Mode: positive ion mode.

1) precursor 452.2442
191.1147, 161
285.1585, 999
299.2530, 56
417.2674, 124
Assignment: Composition C27H34NO5+; not identified further. Likely class: Benzene and substituted derivatives. This scan alone may not settle the call. Estimated probability 0.98. Eluted at 5.3 min.
Assigned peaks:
  285.1585 = C14H23NO5+•

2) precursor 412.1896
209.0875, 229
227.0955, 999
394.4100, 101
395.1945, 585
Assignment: Best ion formula, uncertain: C21H31ClNO5+. This scan alone may not settle the call. Some main peaks are unassigned, so the spectrum may be mixed. Eluted at 3.4 min.

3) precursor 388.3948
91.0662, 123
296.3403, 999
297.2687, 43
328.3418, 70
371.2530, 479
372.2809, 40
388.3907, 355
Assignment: Composition C27H50N+; not identified further. This scan alone may not settle the call. Some main peaks are unassigned, so the spectrum may be mixed. Eluted at 11.2 min.

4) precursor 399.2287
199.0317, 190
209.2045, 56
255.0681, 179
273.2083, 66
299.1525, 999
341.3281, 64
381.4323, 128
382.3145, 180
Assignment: Best ion formula, uncertain: C23H31N2O4+. Estimated probability 0.76. Eluted at 4.2 min.
Assigned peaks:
  299.1525 = C18H21NO3+•

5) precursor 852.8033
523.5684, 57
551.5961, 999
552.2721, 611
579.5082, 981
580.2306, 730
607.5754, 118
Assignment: Best ion formula, uncertain: C53H106NO6+. Some main peaks are unassigned, so the spectrum may be mixed. Eluted at 28.7 min.

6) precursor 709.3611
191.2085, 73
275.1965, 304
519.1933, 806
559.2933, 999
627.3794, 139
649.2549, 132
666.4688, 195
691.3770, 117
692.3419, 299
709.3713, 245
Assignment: Best ion formula, uncertain: C41H49N4O7+. Estimated probability 0.61. Eluted at 4.6 min.
Assigned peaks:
  275.1965 = C13H27N2O4+
  519.1933 = C32H27N2O5+
  559.2933 = C32H39N4O5+

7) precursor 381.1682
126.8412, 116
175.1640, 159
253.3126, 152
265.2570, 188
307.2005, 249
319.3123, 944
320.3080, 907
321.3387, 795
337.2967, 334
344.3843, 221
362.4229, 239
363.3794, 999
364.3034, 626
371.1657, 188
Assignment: Composition C21H26NaO5+; not identified further. Another ion of the same compound would help confirm this. Some main peaks are unassigned, so the spectrum may be mixed. Eluted at 3.3 min.

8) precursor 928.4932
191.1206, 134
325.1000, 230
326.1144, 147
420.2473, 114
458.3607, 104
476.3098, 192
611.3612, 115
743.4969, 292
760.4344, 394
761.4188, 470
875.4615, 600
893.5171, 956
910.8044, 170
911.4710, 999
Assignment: Best ion formula, uncertain: C57H68NO10+. What was isolated is the M+2 isotope of that ion. Eluted at 7.3 min.

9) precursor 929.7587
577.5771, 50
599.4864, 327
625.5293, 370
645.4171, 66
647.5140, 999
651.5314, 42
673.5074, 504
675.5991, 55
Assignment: Composition C59H102NaO6+; not identified further. This scan alone may not settle the call. Eluted at 27.8 min.

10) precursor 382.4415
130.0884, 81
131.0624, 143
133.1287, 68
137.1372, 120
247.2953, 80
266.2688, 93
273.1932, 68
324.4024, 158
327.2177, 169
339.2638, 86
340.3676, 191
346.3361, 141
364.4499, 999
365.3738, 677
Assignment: Best ion formula, uncertain: C26H56N+. Some main peaks are unassigned, so the spectrum may be mixed. Eluted at 11.6 min.

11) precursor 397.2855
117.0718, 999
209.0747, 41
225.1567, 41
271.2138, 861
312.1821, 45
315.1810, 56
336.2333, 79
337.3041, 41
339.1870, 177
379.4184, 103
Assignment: Best ion formula, uncertain: C25H37N2O2+. This scan alone may not settle the call. Some main peaks are unassigned, so the spectrum may be mixed. Eluted at 4.5 min.

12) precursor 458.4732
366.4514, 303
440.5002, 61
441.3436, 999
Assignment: Best ion formula, uncertain: C32H60N+. This scan alone may not settle the call. Some main peaks are unassigned, so the spectrum may be mixed. Eluted at 12.7 min.

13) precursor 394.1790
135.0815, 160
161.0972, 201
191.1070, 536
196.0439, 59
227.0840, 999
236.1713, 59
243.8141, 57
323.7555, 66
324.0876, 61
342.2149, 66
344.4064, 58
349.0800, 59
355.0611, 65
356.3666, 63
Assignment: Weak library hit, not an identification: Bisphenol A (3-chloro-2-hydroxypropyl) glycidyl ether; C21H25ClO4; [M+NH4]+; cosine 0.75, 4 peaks. Formula candidates: C20H29NO5P+ (score 0.10, explains 51%). Eluted at 4.3 min.

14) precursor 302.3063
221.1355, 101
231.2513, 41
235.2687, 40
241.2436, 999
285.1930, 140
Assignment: Best ion formula, uncertain: C18H40NO2+. Some main peaks are unassigned, so the spectrum may be mixed. Eluted at 10.0 min.

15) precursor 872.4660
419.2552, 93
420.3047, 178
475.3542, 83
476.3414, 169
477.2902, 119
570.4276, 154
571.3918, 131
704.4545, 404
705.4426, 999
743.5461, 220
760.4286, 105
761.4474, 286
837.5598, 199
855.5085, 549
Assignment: Best ion formula, uncertain: C54H64NO9+. What was isolated is the M+2 isotope of that ion. Eluted at 7.0 min.

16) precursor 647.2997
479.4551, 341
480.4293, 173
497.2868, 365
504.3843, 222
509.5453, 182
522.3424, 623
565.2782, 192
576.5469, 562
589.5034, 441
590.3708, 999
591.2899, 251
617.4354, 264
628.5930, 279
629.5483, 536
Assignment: Composition C39H44NaO7+; not identified further. Another ion of the same compound would help confirm this. Eluted at 6.2 min.

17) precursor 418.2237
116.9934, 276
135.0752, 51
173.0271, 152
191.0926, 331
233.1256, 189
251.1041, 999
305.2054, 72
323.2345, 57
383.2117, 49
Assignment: Composition C23H32NO6+; not identified further. This scan alone may not settle the call. Some main peaks are unassigned, so the spectrum may be mixed. Eluted at 3.7 min.

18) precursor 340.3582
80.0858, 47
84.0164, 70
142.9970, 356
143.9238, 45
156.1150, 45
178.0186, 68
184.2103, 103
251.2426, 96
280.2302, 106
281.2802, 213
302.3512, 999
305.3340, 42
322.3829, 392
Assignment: Best ion formula, uncertain: C22H46NO+. Another ion of the same compound would help confirm this. Some main peaks are unassigned, so the spectrum may be mixed. Eluted at 5.3 min.

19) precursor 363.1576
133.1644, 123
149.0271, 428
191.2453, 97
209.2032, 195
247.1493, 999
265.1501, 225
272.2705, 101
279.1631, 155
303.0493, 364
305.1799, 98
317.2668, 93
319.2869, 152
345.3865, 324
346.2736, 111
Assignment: Composition C21H24NaO4+; not identified further. Another ion of the same compound would help confirm this. Some main peaks are unassigned, so the spectrum may be mixed. Eluted at 4.3 min.

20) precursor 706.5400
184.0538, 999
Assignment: Best ion formula, uncertain: C38H77NO8P+. This scan alone may not settle the call. Eluted at 18.0 min.

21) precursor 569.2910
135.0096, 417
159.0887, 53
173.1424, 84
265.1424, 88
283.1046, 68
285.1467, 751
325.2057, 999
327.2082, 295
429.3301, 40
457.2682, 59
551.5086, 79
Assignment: Best ion formula, uncertain: C36H41O6+. This scan alone may not settle the call. Some main peaks are unassigned, so the spectrum may be mixed. Eluted at 5.2 min.

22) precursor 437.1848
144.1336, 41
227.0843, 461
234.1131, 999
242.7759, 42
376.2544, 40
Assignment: Formula candidates: C22H30ClN2O5+ (score 0.15, explains 52%). Eluted at 3.3 min.

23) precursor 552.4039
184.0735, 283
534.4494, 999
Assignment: Best ion formula, uncertain: C28H59NO7P+. Some main peaks are unassigned, so the spectrum may be mixed. Eluted at 11.2 min.

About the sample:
Source: Homo sapiens
Mass spectrometer: LTQ Orbitrap Velos
Strain: HEK293T
Time: 48 h
Material: cells
Treatment: viral protein ORF3a plasmid
Dataset: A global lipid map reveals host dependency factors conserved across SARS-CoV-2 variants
